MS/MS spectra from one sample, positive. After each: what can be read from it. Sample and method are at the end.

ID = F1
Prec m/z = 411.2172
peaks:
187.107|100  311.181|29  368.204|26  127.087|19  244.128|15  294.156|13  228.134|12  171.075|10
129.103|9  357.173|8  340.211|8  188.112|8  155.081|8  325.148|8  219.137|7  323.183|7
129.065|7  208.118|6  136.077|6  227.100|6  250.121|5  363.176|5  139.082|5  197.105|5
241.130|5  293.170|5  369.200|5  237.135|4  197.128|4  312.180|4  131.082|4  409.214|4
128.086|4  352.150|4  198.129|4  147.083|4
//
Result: Low-mass fragments fit 136.077 C8H10NO+, 129.103 C6H13N2O+. tR 139 s.

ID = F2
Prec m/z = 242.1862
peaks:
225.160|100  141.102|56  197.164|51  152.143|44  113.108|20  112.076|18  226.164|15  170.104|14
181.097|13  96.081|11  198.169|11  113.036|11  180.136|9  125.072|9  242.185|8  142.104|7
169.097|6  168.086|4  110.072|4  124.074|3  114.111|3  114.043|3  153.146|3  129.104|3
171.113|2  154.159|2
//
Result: C12H24N3O2+; most likely C12H23N3O2 as [M+H]+. No structure assigned. Estimated probability 0.85. tR 141 s.
Peak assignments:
96.081: C6H10N+
112.076: C6H10NO+
113.108: C6H13N2+
125.072: C6H9N2O+
141.102: C7H13N2O+
152.143: C10H18N+
169.097: C8H13N2O2+
225.160: C12H21N2O2+
242.185: C12H24N3O2+ (precursor)
Candidates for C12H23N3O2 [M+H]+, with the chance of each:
25% 3-(4-aminobutyl)-6-(2-methylpropyl)piperazine-2,5-dione, CC(C)CC1NC(=O)C(CCCCN)NC1=O
6% 3-(4-aminobutyl)-6-[(2S)-butan-2-yl]piperazine-2,5-dione, CCC(C)C1NC(=O)C(CCCCN)NC1=O (in silico)
69% none of these

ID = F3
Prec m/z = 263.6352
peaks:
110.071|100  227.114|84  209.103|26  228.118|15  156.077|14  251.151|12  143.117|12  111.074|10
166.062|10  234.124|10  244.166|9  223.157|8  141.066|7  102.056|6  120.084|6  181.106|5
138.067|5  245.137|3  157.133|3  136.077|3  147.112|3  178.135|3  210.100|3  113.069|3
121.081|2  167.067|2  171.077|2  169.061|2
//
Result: Not annotated. tR 151 s.

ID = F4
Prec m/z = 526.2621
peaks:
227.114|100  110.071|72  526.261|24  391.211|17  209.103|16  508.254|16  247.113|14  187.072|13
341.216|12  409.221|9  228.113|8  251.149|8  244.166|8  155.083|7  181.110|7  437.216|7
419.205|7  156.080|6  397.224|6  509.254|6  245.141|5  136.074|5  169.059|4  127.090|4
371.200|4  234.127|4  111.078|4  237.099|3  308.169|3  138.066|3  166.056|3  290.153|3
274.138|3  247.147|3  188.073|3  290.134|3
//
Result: [M+H]+ of C22H35N7O8; a weak lead is CC(C)CC(NC(=O)CNC(=O)C(N)CCC(=O)O)C(=O)NC(Cc1cnc[nH]1)C(=O)NC(C)C(=O)O or something close to it. Estimated probability 0.52. tR 154 s.
Peak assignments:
110.071: C5H8N3+
228.113: C13H14N3O+
244.166: C11H22N3O3+
245.141: C13H17N4O+
251.149: C11H23O6+
341.216: C11H29N6O6+
409.221: C18H29N6O5+
419.205: C19H27N6O5+
437.216: C19H29N6O6+
508.254: C22H34N7O7+
526.261: C22H36N7O8+ (precursor)
Candidates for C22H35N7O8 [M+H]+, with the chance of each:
24% CC(C)CC(NC(=O)CNC(=O)C(N)CCC(=O)O)C(=O)NC(Cc1cnc[nH]1)C(=O)NC(C)C(=O)O
3% CCC(C)C(NC(=O)CNC(=O)C(N)CCC(=O)O)C(=O)NC(Cc1cnc[nH]1)C(=O)NC(C)C(=O)O (in silico)
73% none of these

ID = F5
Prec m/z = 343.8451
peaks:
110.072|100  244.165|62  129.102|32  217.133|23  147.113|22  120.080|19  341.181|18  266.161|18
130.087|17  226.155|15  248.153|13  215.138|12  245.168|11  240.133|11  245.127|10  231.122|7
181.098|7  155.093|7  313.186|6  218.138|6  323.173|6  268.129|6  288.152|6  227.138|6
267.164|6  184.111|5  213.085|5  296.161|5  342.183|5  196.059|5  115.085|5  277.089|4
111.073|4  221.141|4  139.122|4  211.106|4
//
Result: Low-mass fragments fit 130.087 C6H12NO2+, 120.080 C8H10N+. tR 158 s.

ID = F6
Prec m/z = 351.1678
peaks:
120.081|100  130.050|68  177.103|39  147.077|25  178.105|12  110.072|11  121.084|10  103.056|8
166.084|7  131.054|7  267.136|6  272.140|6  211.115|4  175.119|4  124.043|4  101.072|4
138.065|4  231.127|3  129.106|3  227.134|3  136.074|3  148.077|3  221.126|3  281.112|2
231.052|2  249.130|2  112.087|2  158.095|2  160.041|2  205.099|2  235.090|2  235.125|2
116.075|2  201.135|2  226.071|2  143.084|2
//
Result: [M+H]+ of C16H22N4O5; a weak lead is Gly-Phe-Gln, NCC(=O)NC(Cc1ccccc1)C(=O)NC(CCC(N)=O)C(=O)O or something close to it. Estimated probability 0.68. tR 160 s.
Peak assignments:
110.072: C5H8N3+
120.081: C8H10N+
130.050: C5H8NO3+
147.077: C5H11N2O3+
175.119: C6H15N4O2+
177.103: C10H13N2O+
267.136: C13H19N2O4+
272.140: C15H18N3O2+
Candidates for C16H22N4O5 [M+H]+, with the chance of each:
68% Gly-Phe-Gln, NCC(=O)NC(Cc1ccccc1)C(=O)NC(CCC(N)=O)C(=O)O
32% none of these

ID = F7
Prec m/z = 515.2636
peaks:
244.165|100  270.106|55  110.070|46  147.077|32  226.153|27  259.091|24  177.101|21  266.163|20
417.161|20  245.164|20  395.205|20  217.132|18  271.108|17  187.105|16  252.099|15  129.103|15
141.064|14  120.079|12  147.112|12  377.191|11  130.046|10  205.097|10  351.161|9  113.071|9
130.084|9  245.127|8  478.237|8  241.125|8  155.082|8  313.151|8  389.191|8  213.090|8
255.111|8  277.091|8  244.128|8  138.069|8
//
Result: Low-mass fragments fit 129.103 C6H13N2O+, 113.071 C5H9N2O+. tR 161 s.

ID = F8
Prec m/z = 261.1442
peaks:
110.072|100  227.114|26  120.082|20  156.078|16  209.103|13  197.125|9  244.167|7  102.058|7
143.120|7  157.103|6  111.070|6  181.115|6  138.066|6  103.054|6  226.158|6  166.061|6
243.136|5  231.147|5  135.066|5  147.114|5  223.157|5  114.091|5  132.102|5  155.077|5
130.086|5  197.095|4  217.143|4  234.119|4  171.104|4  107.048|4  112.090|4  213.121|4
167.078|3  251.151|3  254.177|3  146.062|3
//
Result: C11H21N2O5+; most likely C11H20N2O5 as [M+H]+. No structure assigned. A better scan would help confirm this. Estimated probability 0.78. tR 164 s.
Peak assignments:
103.054: C8H7+
114.091: C6H12NO+
120.082: C8H10N+
130.086: C6H12NO2+
132.102: C6H14NO2+
135.066: C5H11O4+

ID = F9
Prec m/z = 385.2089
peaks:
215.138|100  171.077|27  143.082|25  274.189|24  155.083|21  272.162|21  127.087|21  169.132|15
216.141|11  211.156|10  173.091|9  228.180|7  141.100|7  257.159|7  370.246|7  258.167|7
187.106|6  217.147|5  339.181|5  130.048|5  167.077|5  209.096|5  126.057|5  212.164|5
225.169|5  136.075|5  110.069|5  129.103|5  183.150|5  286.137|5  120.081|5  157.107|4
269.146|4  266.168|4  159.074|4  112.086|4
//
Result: Ion formula probably C17H29N4O6+. A better scan would help confirm this. tR 167 s.

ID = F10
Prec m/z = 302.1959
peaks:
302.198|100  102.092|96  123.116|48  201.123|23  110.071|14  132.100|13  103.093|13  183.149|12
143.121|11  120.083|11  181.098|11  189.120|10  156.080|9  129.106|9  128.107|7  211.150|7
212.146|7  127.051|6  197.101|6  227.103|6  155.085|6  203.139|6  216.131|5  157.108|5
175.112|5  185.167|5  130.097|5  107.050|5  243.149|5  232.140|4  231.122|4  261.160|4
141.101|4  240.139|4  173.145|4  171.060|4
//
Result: Ion formula probably C15H28NO5+. A better scan would help confirm this. tR 168 s.

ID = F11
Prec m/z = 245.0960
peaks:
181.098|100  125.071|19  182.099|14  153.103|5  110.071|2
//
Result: [M+H]+ of C10H16N2O3S; a weak lead is Cyclo(L-Pro-OMet), C[S+]([O-])CCC1NC(=O)C2CCCN2C1=O or something close to it. Estimated probability 0.63. tR 170 s.
Peak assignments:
125.071: C6H9N2O+
153.103: C8H13N2O+
181.098: C9H13N2O2+
Candidates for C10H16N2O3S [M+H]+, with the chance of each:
63% Cyclo(L-Pro-OMet), C[S+]([O-])CCC1NC(=O)C2CCCN2C1=O
37% none of these

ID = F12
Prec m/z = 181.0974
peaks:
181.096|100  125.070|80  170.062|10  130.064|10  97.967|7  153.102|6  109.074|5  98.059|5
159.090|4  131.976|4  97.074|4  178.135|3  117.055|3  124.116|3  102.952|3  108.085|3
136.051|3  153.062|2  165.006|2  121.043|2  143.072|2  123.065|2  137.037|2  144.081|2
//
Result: The ion is C9H13N2O2+. A better scan would help confirm this. Estimated probability 0.96. tR 172 s.
Peak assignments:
125.070: C6H9N2O+
153.102: C8H13N2O+
181.096: C9H13N2O2+ (precursor)

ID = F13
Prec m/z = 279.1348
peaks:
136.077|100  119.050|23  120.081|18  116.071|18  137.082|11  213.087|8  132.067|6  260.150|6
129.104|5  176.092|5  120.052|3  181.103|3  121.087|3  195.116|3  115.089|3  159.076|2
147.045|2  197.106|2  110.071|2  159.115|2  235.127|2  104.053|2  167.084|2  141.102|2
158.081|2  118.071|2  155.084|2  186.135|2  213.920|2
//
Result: C14H19N2O4+; most likely C14H18N2O4 as [M+H]+. No structure assigned. A better scan would help confirm this. Estimated probability 0.88. tR 175 s.
Peak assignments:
116.071: C5H10NO2+
119.050: C8H7O+
120.081: C8H10N+
132.067: C5H10NO3+
136.077: C8H10NO+
176.092: C7H14NO4+
213.087: C9H13N2O4+

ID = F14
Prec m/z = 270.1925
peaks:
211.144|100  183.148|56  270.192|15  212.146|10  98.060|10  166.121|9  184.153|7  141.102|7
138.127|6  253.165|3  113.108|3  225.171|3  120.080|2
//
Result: [M+H]+ of C12H23N5O2; a weak lead is cyclo(L-Leu-Arg), CC(C)CC1NC(=O)C(CCCNC(=N)N)NC1=O or something close to it. Estimated probability 0.51. tR 178 s.
Peak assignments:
98.060: C5H8NO+
138.127: C9H16N+
141.102: C7H13N2O+
211.144: C11H19N2O2+
270.192: C12H24N5O2+ (precursor)
Candidates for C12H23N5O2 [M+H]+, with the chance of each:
36% cyclo(L-Leu-Arg), CC(C)CC1NC(=O)C(CCCNC(=N)N)NC1=O
8% CCC(C)C1NC(=O)C(CCCNC(=N)N)NC1=O (in silico)
56% none of these

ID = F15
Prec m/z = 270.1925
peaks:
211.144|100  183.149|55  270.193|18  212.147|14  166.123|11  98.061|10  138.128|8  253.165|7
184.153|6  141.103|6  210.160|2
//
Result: [M+H]+ of C12H23N5O2; a weak lead is cyclo(L-Leu-Arg), CC(C)CC1NC(=O)C(CCCNC(=N)N)NC1=O or something close to it. Estimated probability 0.51. tR 180 s.
Peak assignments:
98.061: C5H8NO+
138.128: C9H16N+
141.103: C7H13N2O+
166.123: C10H16NO+
183.149: C10H19N2O+
211.144: C11H19N2O2+
253.165: C12H21N4O2+
270.193: C12H24N5O2+ (precursor)
Candidates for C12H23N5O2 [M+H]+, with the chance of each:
36% cyclo(L-Leu-Arg), CC(C)CC1NC(=O)C(CCCNC(=N)N)NC1=O
8% CCC(C)C1NC(=O)C(CCCNC(=N)N)NC1=O (in silico)
56% none of these

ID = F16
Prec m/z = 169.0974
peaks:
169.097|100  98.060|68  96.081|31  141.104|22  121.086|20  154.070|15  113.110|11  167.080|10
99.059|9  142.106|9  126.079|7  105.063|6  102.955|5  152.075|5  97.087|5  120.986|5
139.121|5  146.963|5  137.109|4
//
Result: C8H13N2O2+; most likely C8H12N2O2 as [M+H]+. No structure assigned. A better scan would help confirm this. Estimated probability 0.90. tR 183 s.
Peak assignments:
96.081: C6H10N+
98.060: C5H8NO+
169.097: C8H13N2O2+ (precursor)
Candidates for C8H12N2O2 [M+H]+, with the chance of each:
44% Cyclo(-Ala-Pro), CC1N=C(O)C2CCCN2C1=O
13% 3-methyl-6-propan-2-ylidenepiperazine-2,5-dione, CC(C)=C1NC(=O)C(C)NC1=O
43% none of these

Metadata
Source: Staphylococcus aureus
MS platform: maXis
Preparation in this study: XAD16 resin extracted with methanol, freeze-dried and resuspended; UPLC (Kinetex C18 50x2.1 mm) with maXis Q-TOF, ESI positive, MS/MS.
Sample metadata: treatment: monoculture; strain: JE2; setting: anaerobic; extract: methanol-water (4:1); material: culture XAD16 extract; medium: BHI with XAD16; method: C18 reversed phase, maXis Q-TOF, ESI positive
Study: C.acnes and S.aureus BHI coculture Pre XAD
